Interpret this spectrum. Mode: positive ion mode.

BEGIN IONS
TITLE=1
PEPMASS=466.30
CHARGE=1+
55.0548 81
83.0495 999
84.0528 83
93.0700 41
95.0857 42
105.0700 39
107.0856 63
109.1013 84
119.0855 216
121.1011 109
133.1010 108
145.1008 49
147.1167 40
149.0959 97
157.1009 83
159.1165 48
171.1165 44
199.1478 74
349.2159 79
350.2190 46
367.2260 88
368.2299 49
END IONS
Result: Low-mass fragments fit 119.0855 C9H11+, 109.1013 C8H13+, 83.0495 C5H7O+. No confident formula. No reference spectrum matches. Elutes at 348 s.

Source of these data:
Sample origin: Euphorbiaceae
Acquired on: Q-Exactive Plus
Study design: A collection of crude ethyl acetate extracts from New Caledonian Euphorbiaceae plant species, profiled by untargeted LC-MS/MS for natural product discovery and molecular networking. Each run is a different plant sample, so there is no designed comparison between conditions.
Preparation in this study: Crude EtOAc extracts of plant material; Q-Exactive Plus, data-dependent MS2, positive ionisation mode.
Setting: New Caledonia
Extract: ethyl acetate
Material: plant crude extract
Method: Q-Exactive Plus, ddMS2, positive mode
Title: New Caledonian Euphorbiaceae part1
